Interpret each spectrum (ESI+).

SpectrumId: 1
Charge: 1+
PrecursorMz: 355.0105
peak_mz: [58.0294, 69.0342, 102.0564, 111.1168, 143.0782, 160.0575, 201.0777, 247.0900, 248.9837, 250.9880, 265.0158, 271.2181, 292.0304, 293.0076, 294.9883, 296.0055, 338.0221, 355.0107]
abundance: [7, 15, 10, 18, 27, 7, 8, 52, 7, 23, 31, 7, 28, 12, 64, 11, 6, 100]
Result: Precursor loses C2H4O2 to 294.9883. Low-mass fragments fit 111.1168 C8H15+, 69.0342 C4H5O+, 58.0294 C2H4NO+. No formula scored well. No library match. Eluted at 3401 s.

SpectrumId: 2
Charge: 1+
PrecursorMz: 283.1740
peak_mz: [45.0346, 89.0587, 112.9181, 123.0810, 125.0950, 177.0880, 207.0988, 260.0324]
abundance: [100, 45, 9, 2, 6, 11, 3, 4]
ion: ["C2H5O+", "C4H9O2+", null, null, "C8H13O+", null, null, null]
Result: Tentatively Hexaethylene glycol, OCCOCCOCCOCCOCCOCCO (C12H26O7, [M+H]+). Class: Organooxygen compounds. Estimated probability 0.69. Eluted at 3407 s.
Possible structures for C12H26O7 [M+H]+ (probability): 69% Hexaethylene glycol, OCCOCCOCCOCCOCCOCCO | 31% none of these

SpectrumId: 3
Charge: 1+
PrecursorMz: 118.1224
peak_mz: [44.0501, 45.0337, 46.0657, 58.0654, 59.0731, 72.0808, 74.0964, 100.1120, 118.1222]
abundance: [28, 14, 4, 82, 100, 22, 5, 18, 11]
ion: ["C2H6N+ (C4H10O lost)", "C2H5O+ (C4H11N lost)", null, "C3H8N+ (C3H8O lost)", null, "C4H10N+ (C2H6O lost)", "C4H12N+ (C2H4O lost)", "C6H14N+ (H2O lost)", "precursor"]
Result: [M+H]+ of C6H15NO, probably N,N-Diethylethanolamine, CCN(CC)CCO. Class: Organonitrogen compounds. Estimated probability 0.80. Eluted at 3412 s.
Possible structures for C6H15NO [M+H]+ (probability): 80% N,N-Diethylethanolamine, CCN(CC)CCO | 20% none of these

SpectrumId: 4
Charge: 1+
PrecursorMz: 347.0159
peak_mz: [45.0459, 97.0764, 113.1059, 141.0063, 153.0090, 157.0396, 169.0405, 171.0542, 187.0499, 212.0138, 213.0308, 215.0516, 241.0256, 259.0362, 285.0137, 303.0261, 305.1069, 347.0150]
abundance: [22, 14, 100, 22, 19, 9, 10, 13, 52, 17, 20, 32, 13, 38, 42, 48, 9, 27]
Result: Precursor loses CO2 to 303.0261. Low-mass fragments fit 113.1059 C6H13N2+, 97.0764 C5H9N2+. No formula scored well. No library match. Eluted at 3414 s.

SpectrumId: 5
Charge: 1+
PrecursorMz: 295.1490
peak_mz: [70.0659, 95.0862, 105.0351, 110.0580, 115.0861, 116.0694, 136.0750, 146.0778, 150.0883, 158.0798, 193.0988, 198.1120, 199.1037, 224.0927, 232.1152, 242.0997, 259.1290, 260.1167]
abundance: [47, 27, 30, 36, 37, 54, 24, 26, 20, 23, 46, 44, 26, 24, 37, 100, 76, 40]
ion: ["C4H8N+", "C7H11+", null, null, "C5H11N2O+", "C5H10NO2+", "C8H10NO+", null, null, "C7H12NO3+", null, "C10H16NO3+ (CH7NO4 lost)", null, "C11H14NO4+ (H9NO3 lost)", null, null, "C11H19N2O5+ (2 H2O lost)", null]
Result: Ion formula probably C11H23N2O7+. Another ion of the same compound would help confirm this. Estimated probability 0.71. Eluted at 3420 s.

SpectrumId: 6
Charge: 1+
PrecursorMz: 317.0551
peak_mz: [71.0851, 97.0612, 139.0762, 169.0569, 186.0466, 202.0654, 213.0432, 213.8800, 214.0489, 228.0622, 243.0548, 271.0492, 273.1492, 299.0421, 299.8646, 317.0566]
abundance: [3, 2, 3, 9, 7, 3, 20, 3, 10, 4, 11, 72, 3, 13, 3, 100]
ion: ["C5H11+", null, "C8H11O2+", null, null, "C12H9FNO+", null, null, null, "C11H9F3NO+ (C2H3NOS lost)", null, "C12H10F3N2S+ (CH2O2 lost)", null, null, null, "precursor"]
Result: Ion formula probably C13H12F3N2O2S+. This scan alone may not settle the call. Estimated probability 0.70. Eluted at 3422 s.
Possible structures for C13H11F3N2O2S [M+H]+ (probability): 26% CC(C(=O)O)c1ccc(Nc2nc(C(F)(F)F)cs2)cc1 | 74% none of these

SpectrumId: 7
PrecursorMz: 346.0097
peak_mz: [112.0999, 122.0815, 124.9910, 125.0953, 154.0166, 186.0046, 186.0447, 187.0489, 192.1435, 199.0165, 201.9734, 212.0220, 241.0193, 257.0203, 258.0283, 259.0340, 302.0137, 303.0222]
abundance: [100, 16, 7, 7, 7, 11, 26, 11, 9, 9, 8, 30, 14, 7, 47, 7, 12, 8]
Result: Low-mass fragments fit 122.0815 C4H12NO3+. No formula scored well. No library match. Eluted at 3428 s.

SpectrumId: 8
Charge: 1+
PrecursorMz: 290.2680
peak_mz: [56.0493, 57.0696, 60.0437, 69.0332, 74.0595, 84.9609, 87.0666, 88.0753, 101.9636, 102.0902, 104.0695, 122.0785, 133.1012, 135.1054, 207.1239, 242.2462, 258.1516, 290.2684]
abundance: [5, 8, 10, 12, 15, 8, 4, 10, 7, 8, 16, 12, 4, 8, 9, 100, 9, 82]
ion: ["C3H6N+", "C4H9+", "C2H6NO+", "C4H5O+", "C3H8NO+", null, null, "C4H10NO+", null, "C5H12NO+", "C4H10NO2+", null, null, null, null, "C15H32NO+ (CH4O2 lost)", null, "precursor"]
Result: Ion formula probably C16H36NO3+. Estimated probability 0.63. Eluted at 3431 s.

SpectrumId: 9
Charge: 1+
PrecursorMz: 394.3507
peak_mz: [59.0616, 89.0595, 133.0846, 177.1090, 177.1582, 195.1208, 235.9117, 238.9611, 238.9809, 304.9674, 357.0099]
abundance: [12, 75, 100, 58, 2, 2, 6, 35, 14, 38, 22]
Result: Ion formula probably C21H48NO5+. The call may need more than this one scan. Eluted at 3433 s.

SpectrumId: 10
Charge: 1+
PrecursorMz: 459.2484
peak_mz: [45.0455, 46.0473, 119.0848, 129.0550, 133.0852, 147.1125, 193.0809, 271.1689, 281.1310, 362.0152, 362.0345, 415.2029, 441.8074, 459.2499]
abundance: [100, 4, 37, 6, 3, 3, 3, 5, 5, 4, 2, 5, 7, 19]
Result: Low-mass fragments fit 129.0550 C6H9O3+, 119.0848 C9H11+. Formula candidates: C25H35N2O6+, score 0.20. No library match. Eluted at 3436 s.

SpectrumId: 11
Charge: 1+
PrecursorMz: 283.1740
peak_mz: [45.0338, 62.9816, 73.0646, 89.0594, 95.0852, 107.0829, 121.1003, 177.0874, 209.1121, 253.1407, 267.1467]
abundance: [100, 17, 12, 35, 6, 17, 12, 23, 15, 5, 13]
ion: ["C2H5O+", null, "C4H9O+", "C4H9O2+", "C7H11+", null, "C9H13+", null, null, null, null]
Result: Tentatively Hexaethylene glycol, OCCOCCOCCOCCOCCOCCO (C12H26O7, [M+H]+). Class: Organooxygen compounds. Estimated probability 0.65. Eluted at 3443 s.
Possible structures for C12H26O7 [M+H]+ (probability): 65% Hexaethylene glycol, OCCOCCOCCOCCOCCOCCO | 35% none of these

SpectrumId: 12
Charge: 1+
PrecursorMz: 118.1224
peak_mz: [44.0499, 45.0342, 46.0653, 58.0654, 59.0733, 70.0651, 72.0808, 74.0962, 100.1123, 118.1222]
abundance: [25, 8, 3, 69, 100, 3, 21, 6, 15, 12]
ion: ["C2H6N+ (C4H10O lost)", "C2H5O+ (C4H11N lost)", null, "C3H8N+ (C3H8O lost)", null, null, "C4H10N+ (C2H6O lost)", "C4H12N+ (C2H4O lost)", "C6H14N+ (H2O lost)", "precursor"]
Result: [M+H]+ of C6H15NO, probably N,N-Diethylethanolamine, CCN(CC)CCO. Class: Organonitrogen compounds. Estimated probability 0.80. Eluted at 3444 s.
Possible structures for C6H15NO [M+H]+ (probability): 80% N,N-Diethylethanolamine, CCN(CC)CCO | 20% none of these

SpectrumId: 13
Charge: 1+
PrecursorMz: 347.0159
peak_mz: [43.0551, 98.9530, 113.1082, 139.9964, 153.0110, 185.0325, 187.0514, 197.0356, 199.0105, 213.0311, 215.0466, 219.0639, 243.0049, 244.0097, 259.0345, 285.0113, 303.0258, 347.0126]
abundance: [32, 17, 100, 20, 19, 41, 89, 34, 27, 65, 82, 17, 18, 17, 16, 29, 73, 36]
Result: Precursor loses CO2 to 303.0258. Low-mass fragments fit 113.1082 C6H13N2+, 43.0551 C3H7+. No formula scored well. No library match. Eluted at 3446 s.

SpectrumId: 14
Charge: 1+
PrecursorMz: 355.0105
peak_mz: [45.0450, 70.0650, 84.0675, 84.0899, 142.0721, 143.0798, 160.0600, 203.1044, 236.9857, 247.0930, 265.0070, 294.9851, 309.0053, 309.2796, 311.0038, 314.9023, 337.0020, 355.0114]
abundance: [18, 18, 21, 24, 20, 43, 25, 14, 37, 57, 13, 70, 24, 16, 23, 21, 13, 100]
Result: Precursor loses CH2O2 to 309.0053. Low-mass fragments fit 70.0650 C4H8N+. No formula scored well. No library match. Eluted at 3449 s.

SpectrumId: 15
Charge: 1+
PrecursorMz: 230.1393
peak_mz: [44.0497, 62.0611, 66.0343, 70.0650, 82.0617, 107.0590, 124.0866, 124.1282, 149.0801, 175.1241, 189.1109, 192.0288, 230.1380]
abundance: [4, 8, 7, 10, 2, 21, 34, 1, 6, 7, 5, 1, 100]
ion: ["C2H6N+", null, "C4H4N+", "C4H8N+", null, "C6H7N2+", "C6H10N3+", null, null, null, null, null, "precursor"]
Result: Ion formula probably C12H16N5+. Estimated probability 0.82. Eluted at 3450 s.

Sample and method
Species: Homo sapiens
MS platform: 6545 Q-TOF LC/MS
Dose: 5 uL injection
Data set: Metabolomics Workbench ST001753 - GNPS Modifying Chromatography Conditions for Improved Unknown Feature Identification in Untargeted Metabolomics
